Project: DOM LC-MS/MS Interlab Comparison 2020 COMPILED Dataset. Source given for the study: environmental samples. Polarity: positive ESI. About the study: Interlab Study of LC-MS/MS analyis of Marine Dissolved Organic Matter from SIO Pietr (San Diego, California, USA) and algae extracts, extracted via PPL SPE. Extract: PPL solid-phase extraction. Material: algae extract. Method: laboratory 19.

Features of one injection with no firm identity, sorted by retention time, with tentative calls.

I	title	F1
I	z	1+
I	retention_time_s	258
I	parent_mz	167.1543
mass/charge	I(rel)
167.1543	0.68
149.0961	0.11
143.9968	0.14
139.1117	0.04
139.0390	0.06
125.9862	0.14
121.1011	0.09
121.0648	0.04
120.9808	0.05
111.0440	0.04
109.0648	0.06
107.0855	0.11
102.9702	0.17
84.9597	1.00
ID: Tentative composition C10H19N2+. Another ion of the same compound would help confirm this. Much of the strong signal is not assigned to this ion.

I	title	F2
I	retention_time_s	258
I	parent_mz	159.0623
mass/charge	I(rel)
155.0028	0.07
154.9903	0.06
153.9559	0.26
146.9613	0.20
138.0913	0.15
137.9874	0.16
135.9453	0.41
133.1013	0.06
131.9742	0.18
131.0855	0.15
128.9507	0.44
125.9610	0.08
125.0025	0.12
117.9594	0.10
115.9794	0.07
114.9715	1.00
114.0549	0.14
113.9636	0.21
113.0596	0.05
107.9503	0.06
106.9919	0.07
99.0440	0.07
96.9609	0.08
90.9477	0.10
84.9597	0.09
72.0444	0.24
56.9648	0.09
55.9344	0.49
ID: By mass alone: 114.0549 C5H8NO2+.

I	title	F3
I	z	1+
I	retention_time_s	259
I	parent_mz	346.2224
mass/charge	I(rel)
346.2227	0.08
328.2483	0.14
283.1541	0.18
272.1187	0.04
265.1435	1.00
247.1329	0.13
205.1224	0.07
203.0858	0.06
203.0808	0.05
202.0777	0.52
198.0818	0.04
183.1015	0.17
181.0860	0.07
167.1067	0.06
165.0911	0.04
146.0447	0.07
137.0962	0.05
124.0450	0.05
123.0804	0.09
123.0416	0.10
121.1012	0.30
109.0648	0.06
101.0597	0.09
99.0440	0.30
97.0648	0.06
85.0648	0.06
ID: Likely formula C17H28O6 ([M+NH4]+, ion C17H32NO6+). Confidence 0.84.
Assigned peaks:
- m/z 85.0648 C5H9O+
- m/z 97.0648 C6H9O+
- m/z 99.0440 C5H7O2+
- m/z 101.0597 C5H9O2+
- m/z 109.0648 C7H9O+
- m/z 165.0911 C10H13O2+ (C7H19NO4 lost)
- m/z 167.1067 C10H15O2+ (C7H17NO4 lost)
- m/z 181.0860 C10H13O3+ (C7H19NO3 lost)
- m/z 183.1015 C10H15O3+ (C7H17NO3 lost)
- m/z 247.1329 C15H19O3+ (C2H13NO3 lost)
- m/z 265.1435 C15H21O4+ (C2H11NO2 lost)
- m/z 283.1541 C15H23O5+ (C2H9NO lost)
- m/z 346.2227 C17H32NO6+ precursor

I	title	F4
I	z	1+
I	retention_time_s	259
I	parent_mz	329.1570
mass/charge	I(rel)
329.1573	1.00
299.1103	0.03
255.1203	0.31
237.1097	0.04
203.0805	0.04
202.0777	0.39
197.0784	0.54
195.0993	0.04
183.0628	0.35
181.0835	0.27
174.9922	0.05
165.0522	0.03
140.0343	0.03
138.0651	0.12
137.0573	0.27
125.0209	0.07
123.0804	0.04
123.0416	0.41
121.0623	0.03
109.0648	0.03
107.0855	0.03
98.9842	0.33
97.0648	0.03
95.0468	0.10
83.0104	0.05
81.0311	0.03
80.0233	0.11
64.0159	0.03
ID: Likely formula C14H26O7 ([M+Na]+, ion C14H26NaO7+). Confidence 0.78.
Assigned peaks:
- m/z 81.0311 C3H6NaO+
- m/z 83.0104 C2H4NaO2+
- m/z 95.0468 C4H8NaO+
- m/z 97.0648 C6H9O+
- m/z 107.0855 C8H11+
- m/z 109.0648 C7H9O+
- m/z 121.0623 C6H10NaO+
- m/z 123.0416 C5H8NaO2+
- m/z 125.0209 C4H6NaO3+
- m/z 137.0573 C6H10NaO2+ (C8H16O5 lost)
- m/z 165.0522 C7H10NaO3+ (C7H16O4 lost)
- m/z 181.0835 C8H14NaO3+ (C6H12O4 lost)
- m/z 183.0628 C7H12NaO4+ (C7H14O3 lost)
- m/z 195.0993 C9H16NaO3+ (C5H10O4 lost)
- m/z 197.0784 C8H14NaO4+ (C6H12O3 lost)
- m/z 237.1097 C11H18NaO4+ (C3H8O3 lost)
- m/z 255.1203 C11H20NaO5+ (C3H6O2 lost)
- m/z 299.1103 C12H20NaO7+ (C2H6 lost)
- m/z 329.1573 C14H26NaO7+ precursor

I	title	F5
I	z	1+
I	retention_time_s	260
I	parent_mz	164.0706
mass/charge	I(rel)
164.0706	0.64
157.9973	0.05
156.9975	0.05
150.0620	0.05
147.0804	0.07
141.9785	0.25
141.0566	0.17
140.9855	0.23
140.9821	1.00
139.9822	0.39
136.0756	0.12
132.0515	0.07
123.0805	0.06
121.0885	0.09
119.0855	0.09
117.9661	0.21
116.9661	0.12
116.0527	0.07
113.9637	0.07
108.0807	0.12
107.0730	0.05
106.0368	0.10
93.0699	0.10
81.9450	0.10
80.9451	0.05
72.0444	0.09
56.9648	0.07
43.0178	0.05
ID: Composition C9H10NO2+; not identified further. A better scan would help confirm this.

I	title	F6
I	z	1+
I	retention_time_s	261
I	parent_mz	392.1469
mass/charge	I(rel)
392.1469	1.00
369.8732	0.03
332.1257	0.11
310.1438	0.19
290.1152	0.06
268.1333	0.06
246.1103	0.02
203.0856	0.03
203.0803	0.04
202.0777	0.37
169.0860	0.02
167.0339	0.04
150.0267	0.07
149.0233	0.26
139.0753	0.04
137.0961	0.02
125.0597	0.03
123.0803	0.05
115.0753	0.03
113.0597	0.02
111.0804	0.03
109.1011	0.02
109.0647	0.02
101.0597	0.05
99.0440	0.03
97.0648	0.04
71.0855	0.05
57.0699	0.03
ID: [M+Na]+ of C21H23NO5, probably Diacetylmorphine (Heroin), CC(=O)Oc1ccc2c3c1OC1C(OC(C)=O)C=CC4C(C2)N(C)CCC341. A better scan would help confirm this. Confidence 0.71.
Assigned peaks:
- m/z 57.0699 C4H9+
- m/z 71.0855 C5H11+
- m/z 97.0648 C6H9O+
- m/z 99.0440 C5H7O2+
- m/z 101.0597 C5H9O2+
- m/z 109.0647 C7H9O+
- m/z 109.1011 C8H13+
- m/z 111.0804 C7H11O+
- m/z 113.0597 C6H9O2+
- m/z 115.0753 C6H11O2+
- m/z 125.0597 C7H9O2+
- m/z 139.0753 C8H11O2+
- m/z 149.0233 C8H5O3+
- m/z 167.0339 C8H7O4+
- m/z 169.0860 C9H13O3+
- m/z 203.0856 C16H11+ (C5H12NNaO5 lost)
- m/z 246.1103 C12H17NNaO3+ (C9H6O2 lost)
- m/z 268.1333 C17H18NO2+ (C4H5NaO3 lost)
- m/z 290.1152 C17H17NNaO2+ (C4H6O3 lost)
- m/z 310.1438 C19H20NO3+ (C2H3NaO2 lost)
- m/z 332.1257 C19H19NNaO3+ (C2H4O2 lost)
- m/z 392.1469 C21H23NNaO5+ precursor
Ranked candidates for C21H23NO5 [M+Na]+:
- Diacetylmorphine (Heroin), CC(=O)Oc1ccc2c3c1OC1C(OC(C)=O)C=CC4C(C2)N(C)CCC341: 0.71
- CC(=O)OC12CCC(=O)C3Oc4c(C)ccc5c4C31CCN(C(C)=O)C2C5: 0.05
- COc1ccc2c3c1OC1C(OC(C)=O)=CCC4C(C2)N(C(C)=O)CCC314: 0.03
- none of these: 0.21

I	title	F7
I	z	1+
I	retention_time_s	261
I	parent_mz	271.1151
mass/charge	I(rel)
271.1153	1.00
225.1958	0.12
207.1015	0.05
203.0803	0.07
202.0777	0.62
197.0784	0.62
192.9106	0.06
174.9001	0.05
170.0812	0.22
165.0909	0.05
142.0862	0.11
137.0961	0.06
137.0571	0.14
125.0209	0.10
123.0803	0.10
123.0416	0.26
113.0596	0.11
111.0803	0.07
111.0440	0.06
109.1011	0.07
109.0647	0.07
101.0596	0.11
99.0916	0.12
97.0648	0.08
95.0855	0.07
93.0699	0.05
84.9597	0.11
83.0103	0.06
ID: Likely formula C11H20O6 ([M+Na]+, ion C11H20NaO6+). Confidence 0.85.
Assigned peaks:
- m/z 83.0103 C2H4NaO2+ (C9H16O4 lost)
- m/z 93.0699 C7H9+ (C4H11NaO6 lost)
- m/z 95.0855 C7H11+ (C4H9NaO6 lost)
- m/z 97.0648 C6H9O+ (C5H11NaO5 lost)
- m/z 101.0596 C5H9O2+ (C6H11NaO4 lost)
- m/z 109.0647 C7H9O+ (C4H11NaO5 lost)
- m/z 109.1011 C8H13+ (C3H7NaO6 lost)
- m/z 111.0440 C6H7O2+ (C5H13NaO4 lost)
- m/z 111.0803 C7H11O+ (C4H9NaO5 lost)
- m/z 113.0596 C6H9O2+ (C5H11NaO4 lost)
- m/z 123.0416 C5H8NaO2+ (C6H12O4 lost)
- m/z 125.0209 C4H6NaO3+ (C7H14O3 lost)
- m/z 137.0571 C6H10NaO2+ (C5H10O4 lost)
- m/z 165.0909 C10H13O2+ (CH7NaO4 lost)
- m/z 197.0784 C8H14NaO4+ (C3H6O2 lost)
- m/z 271.1153 C11H20NaO6+ precursor

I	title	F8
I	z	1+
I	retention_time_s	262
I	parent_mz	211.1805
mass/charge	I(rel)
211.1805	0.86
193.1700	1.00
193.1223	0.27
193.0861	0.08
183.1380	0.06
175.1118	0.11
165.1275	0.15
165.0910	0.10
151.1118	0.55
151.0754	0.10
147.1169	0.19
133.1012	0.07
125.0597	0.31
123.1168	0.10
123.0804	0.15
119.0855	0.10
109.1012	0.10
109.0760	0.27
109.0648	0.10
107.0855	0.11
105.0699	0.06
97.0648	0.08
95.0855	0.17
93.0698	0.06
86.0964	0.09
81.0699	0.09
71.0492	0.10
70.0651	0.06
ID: Likely formula C12H22N2O ([M+H]+, ion C12H23N2O+). Confidence 0.79.
Assigned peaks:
- m/z 70.0651 C4H8N+ (C8H15NO lost)
- m/z 71.0492 C4H7O+ (C8H16N2 lost)
- m/z 81.0699 C6H9+ (C6H14N2O lost)
- m/z 86.0964 C5H12N+ (C7H11NO lost)
- m/z 93.0698 C7H9+ (C5H14N2O lost)
- m/z 95.0855 C7H11+ (C5H12N2O lost)
- m/z 97.0648 C6H9O+ (C6H14N2 lost)
- m/z 105.0699 C8H9+ (C4H14N2O lost)
- m/z 107.0855 C8H11+ (C4H12N2O lost)
- m/z 109.0648 C7H9O+ (C5H14N2 lost)
- m/z 109.0760 C6H9N2+ (C6H14O lost)
- m/z 109.1012 C8H13+ (C4H10N2O lost)
- m/z 119.0855 C9H11+ (C3H12N2O lost)
- m/z 133.1012 C10H13+ (C2H10N2O lost)
- m/z 147.1169 C11H15+ (CH8N2O lost)
- m/z 151.1118 C10H15O+ (C2H8N2 lost)
- m/z 165.1275 C11H17O+ (CH6N2 lost)
- m/z 193.1700 C12H21N2+ (H2O lost)
- m/z 211.1805 C12H23N2O+ precursor

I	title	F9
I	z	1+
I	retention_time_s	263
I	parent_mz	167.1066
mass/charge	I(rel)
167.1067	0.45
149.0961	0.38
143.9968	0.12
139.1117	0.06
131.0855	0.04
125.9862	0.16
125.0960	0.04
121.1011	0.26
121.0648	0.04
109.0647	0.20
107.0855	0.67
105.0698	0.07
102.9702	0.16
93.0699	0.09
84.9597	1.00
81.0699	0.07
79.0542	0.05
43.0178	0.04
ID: Composition C10H15O2+; not identified further. Confidence 1.00.
Assigned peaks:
- m/z 43.0178 C2H3O+ (C8H12O lost)
- m/z 79.0542 C6H7+ (C4H8O2 lost)
- m/z 81.0699 C6H9+ (C4H6O2 lost)
- m/z 93.0699 C7H9+ (C3H6O2 lost)
- m/z 105.0698 C8H9+ (C2H6O2 lost)
- m/z 107.0855 C8H11+ (C2H4O2 lost)
- m/z 109.0647 C7H9O+ (C3H6O lost)
- m/z 121.0648 C8H9O+ (C2H6O lost)
- m/z 131.0855 C10H11+ (2 H2O lost)
- m/z 139.1117 C9H15O+ (CO lost)
- m/z 149.0961 C10H13O+ (H2O lost)
- m/z 167.1067 C10H15O2+ precursor

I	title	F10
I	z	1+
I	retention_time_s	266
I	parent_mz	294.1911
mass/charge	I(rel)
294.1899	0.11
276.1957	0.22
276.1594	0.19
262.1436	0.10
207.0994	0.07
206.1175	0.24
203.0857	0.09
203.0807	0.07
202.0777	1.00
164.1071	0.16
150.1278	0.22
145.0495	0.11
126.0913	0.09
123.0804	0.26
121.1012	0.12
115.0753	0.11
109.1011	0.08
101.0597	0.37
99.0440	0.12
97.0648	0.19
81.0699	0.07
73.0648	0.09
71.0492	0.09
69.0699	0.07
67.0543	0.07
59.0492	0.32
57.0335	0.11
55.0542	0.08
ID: Tentative composition C13H28NO6+. A better scan would help confirm this. Confidence 0.83.
Assigned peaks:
- m/z 55.0542 C4H7+
- m/z 57.0335 C3H5O+
- m/z 59.0492 C3H7O+
- m/z 67.0543 C5H7+
- m/z 69.0699 C5H9+
- m/z 71.0492 C4H7O+
- m/z 73.0648 C4H9O+
- m/z 81.0699 C6H9+
- m/z 97.0648 C6H9O+ (C7H19NO5 lost)
- m/z 99.0440 C5H7O2+ (C8H21NO4 lost)
- m/z 101.0597 C5H9O2+ (C8H19NO4 lost)
- m/z 109.1011 C8H13+ (C5H15NO6 lost)
- m/z 115.0753 C6H11O2+ (C7H17NO4 lost)
- m/z 145.0495 C6H9O4+ (C7H19NO2 lost)
- m/z 150.1278 C10H16N+ (C3H12O6 lost)
- m/z 164.1071 C10H14NO+ (C3H14O5 lost)
- m/z 206.1175 C12H16NO2+ (CH12O4 lost)
- m/z 294.1899 C13H28NO6+ precursor

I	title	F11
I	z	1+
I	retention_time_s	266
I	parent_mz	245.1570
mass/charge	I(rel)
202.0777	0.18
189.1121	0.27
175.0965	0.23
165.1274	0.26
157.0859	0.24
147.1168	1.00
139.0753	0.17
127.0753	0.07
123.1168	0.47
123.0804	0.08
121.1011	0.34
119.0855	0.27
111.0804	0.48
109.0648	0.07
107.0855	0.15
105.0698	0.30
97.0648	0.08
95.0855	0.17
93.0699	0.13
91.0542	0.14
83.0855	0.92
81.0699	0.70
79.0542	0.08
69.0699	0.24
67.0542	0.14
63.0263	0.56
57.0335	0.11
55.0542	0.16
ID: Candidate ion formulas, none certain: C13H25O2S+ (score 0.57, explains 83%). Assuming C13H25O2S+: peaks explained: 165.1274 C11H17O+, 147.1168 C11H15+, 139.0753 C8H11O2+, 127.0753 C7H11O2+, 119.0855 C9H11+, 111.0804 C7H11O+, 109.0648 C7H9O+, 107.0855 C8H11+, 105.0698 C8H9+, 97.0648 C6H9O+, 95.0855 C7H11+, 93.0699 C7H9+, 91.0542 C7H7+, 83.0855 C6H11+, 81.0699 C6H9+, 79.0542 C6H7+, 69.0699 C5H9+, 67.0542 C5H7+, 63.0263 C2H7S+, 57.0335 C3H5O+, 55.0542 C4H7+.

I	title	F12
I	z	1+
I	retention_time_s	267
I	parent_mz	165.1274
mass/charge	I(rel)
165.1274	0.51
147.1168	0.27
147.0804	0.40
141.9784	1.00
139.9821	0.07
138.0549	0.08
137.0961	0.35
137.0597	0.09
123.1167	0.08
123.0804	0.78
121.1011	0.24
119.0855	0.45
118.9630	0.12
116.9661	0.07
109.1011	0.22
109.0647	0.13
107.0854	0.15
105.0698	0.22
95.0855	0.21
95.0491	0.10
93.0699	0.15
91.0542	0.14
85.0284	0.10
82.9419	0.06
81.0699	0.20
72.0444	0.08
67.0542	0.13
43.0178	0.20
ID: Composition C11H17O+; not identified further. Confidence 1.00.
Assigned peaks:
- m/z 43.0178 C2H3O+ (C9H14 lost)
- m/z 67.0542 C5H7+ (C6H10O lost)
- m/z 81.0699 C6H9+ (C5H8O lost)
- m/z 91.0542 C7H7+ (C4H10O lost)
- m/z 93.0699 C7H9+ (C4H8O lost)
- m/z 95.0491 C6H7O+ (C5H10 lost)
- m/z 95.0855 C7H11+ (C4H6O lost)
- m/z 105.0698 C8H9+ (C3H8O lost)
- m/z 107.0854 C8H11+ (C3H6O lost)
- m/z 109.0647 C7H9O+ (C4H8 lost)
- m/z 109.1011 C8H13+ (C3H4O lost)
- m/z 119.0855 C9H11+ (C2H6O lost)
- m/z 147.1168 C11H15+ (H2O lost)
- m/z 165.1274 C11H17O+ precursor

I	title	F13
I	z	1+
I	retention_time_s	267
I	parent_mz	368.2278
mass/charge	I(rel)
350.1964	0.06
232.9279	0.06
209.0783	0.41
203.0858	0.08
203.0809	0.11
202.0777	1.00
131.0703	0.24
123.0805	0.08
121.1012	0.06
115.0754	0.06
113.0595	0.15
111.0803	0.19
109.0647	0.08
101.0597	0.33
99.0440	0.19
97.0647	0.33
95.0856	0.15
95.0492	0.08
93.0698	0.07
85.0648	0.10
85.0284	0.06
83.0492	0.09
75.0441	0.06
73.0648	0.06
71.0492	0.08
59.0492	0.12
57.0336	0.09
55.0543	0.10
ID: Likely formula C16H30O8 ([M+NH4]+, ion C16H34NO8+). Confidence 0.82.
Assigned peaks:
- m/z 55.0543 C4H7+
- m/z 57.0336 C3H5O+
- m/z 59.0492 C3H7O+
- m/z 71.0492 C4H7O+
- m/z 73.0648 C4H9O+
- m/z 75.0441 C3H7O2+
- m/z 83.0492 C5H7O+
- m/z 85.0284 C4H5O2+
- m/z 85.0648 C5H9O+
- m/z 93.0698 C7H9+
- m/z 95.0492 C6H7O+
- m/z 95.0856 C7H11+
- m/z 97.0647 C6H9O+
- m/z 99.0440 C5H7O2+
- m/z 101.0597 C5H9O2+
- m/z 109.0647 C7H9O+
- m/z 111.0803 C7H11O+
- m/z 113.0595 C6H9O2+
- m/z 115.0754 C6H11O2+
- m/z 131.0703 C6H11O3+

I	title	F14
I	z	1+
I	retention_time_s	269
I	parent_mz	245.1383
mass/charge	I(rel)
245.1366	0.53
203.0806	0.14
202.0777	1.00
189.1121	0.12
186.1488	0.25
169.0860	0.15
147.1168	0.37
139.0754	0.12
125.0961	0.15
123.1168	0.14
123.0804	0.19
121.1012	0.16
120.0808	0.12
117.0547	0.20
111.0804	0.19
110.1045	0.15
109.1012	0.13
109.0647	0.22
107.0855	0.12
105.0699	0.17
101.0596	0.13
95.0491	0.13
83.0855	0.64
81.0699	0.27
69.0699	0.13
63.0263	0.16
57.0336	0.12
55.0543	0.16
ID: Neutral losses: C6H10O5 to 83.0855. By mass alone: 169.0860 C9H13O3+, 139.0754 C8H11O2+, 120.0808 C8H10N+, 117.0547 C5H9O3+, 111.0804 C7H11O+, 109.1012 C8H13+, 109.0647 C7H9O+, 107.0855 C8H11+, 101.0596 C5H9O2+, 95.0491 C6H7O+, 83.0855 C6H11+, 81.0699 C6H9+, 69.0699 C5H9+, 57.0336 C3H5O+, 55.0543 C4H7+.

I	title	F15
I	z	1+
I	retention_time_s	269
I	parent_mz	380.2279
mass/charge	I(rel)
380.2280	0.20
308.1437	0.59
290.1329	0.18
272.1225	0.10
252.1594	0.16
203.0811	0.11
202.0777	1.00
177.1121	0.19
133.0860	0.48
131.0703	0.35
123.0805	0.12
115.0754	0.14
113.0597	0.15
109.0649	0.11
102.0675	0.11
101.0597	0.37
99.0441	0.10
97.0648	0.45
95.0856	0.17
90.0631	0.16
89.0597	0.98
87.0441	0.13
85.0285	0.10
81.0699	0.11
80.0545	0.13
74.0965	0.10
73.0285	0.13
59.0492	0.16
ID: Likely formula C17H30O8 ([M+NH4]+, ion C17H34NO8+). A better scan would help confirm this. Confidence 0.83.
Assigned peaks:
- m/z 59.0492 C3H7O+
- m/z 73.0285 C3H5O2+
- m/z 81.0699 C6H9+
- m/z 85.0285 C4H5O2+
- m/z 87.0441 C4H7O2+
- m/z 89.0597 C4H9O2+
- m/z 95.0856 C7H11+
- m/z 97.0648 C6H9O+
- m/z 99.0441 C5H7O2+
- m/z 101.0597 C5H9O2+
- m/z 109.0649 C7H9O+
- m/z 113.0597 C6H9O2+
- m/z 115.0754 C6H11O2+
- m/z 131.0703 C6H11O3+
- m/z 133.0860 C6H13O3+
- m/z 177.1121 C8H17O4+
- m/z 252.1594 C14H22NO3+ (C3H12O5 lost)
- m/z 380.2280 C17H34NO8+ precursor

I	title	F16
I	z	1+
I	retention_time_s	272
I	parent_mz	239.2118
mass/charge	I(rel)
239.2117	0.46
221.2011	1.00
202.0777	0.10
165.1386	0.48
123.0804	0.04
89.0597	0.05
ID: Likely formula C14H26N2O ([M+H]+, ion C14H27N2O+). Confidence 0.83.
Assigned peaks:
- m/z 165.1386 C10H17N2+ (C4H10O lost)
- m/z 221.2011 C14H25N2+ (H2O lost)
- m/z 239.2117 C14H27N2O+ precursor

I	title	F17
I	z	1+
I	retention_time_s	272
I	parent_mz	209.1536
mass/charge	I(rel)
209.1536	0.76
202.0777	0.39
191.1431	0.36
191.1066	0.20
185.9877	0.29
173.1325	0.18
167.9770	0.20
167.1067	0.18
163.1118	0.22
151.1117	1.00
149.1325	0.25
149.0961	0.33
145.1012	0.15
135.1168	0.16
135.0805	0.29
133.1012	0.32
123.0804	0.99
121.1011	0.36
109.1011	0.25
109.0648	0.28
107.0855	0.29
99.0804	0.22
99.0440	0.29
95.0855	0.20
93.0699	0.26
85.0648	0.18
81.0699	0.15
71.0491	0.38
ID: Likely formula C13H20O2 ([M+H]+, ion C13H21O2+). Confidence 0.83.
Assigned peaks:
- m/z 71.0491 C4H7O+ (C9H14O lost)
- m/z 81.0699 C6H9+ (C7H12O2 lost)
- m/z 85.0648 C5H9O+ (C8H12O lost)
- m/z 93.0699 C7H9+ (C6H12O2 lost)
- m/z 95.0855 C7H11+ (C6H10O2 lost)
- m/z 99.0440 C5H7O2+ (C8H14 lost)
- m/z 99.0804 C6H11O+ (C7H10O lost)
- m/z 107.0855 C8H11+ (C5H10O2 lost)
- m/z 109.0648 C7H9O+ (C6H12O lost)
- m/z 109.1011 C8H13+ (C5H8O2 lost)
- m/z 133.1012 C10H13+ (C3H8O2 lost)
- m/z 135.0805 C9H11O+ (C4H10O lost)
- m/z 135.1168 C10H15+ (C3H6O2 lost)
- m/z 145.1012 C11H13+ (C2H8O2 lost)
- m/z 149.0961 C10H13O+ (C3H8O lost)
- m/z 149.1325 C11H17+ (C2H4O2 lost)
- m/z 151.1117 C10H15O+ (C3H6O lost)
- m/z 163.1118 C11H15O+ (C2H6O lost)
- m/z 167.1067 C10H15O2+ (C3H6 lost)
- m/z 173.1325 C13H17+ (2 H2O lost)
- m/z 191.1431 C13H19O+ (H2O lost)
- m/z 209.1536 C13H21O2+ precursor

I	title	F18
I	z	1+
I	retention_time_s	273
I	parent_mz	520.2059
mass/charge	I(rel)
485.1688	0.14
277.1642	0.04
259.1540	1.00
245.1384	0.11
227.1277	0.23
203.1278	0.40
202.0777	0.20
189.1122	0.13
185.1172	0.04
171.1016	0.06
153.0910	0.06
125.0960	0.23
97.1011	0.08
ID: Likely formula C19H34O13S ([M+NH4]+, ion C19H38NO13S+). Confidence 0.86.
Assigned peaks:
- m/z 97.1011 C7H13+
- m/z 153.0910 C9H13O2+
- m/z 171.1016 C9H15O3+
- m/z 185.1172 C10H17O3+
- m/z 189.1122 C9H17O4+
- m/z 203.1278 C10H19O4+
- m/z 227.1277 C12H19O4+
- m/z 245.1384 C12H21O5+
- m/z 259.1540 C13H23O5+
- m/z 277.1642 C13H25O6+
- m/z 485.1688 C19H33O12S+ (H2O + NH3 lost)
Ranked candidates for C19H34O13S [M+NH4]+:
- COC(=O)CCCCCCCC(=O)OCC(O)COC1OC(CS(=O)(=O)O)C(O)C(O)C1O (in silico): 0.15
- COC(=O)CCCCCCCC(=O)OCC(CO)OC1OC(CS(=O)(=O)O)C(O)C(O)C1O (in silico): 0.03
- none of these: 0.82

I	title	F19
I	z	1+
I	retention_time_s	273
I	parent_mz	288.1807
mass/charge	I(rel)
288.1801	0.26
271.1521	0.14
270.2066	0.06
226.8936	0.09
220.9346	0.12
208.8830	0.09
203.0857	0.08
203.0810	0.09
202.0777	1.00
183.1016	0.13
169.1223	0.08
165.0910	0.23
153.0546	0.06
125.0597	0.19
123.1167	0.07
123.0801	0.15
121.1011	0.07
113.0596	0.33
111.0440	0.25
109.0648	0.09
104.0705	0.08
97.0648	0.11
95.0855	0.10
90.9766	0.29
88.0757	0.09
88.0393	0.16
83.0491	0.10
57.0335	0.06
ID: Composition C14H26NO5+; not identified further. A better scan would help confirm this.
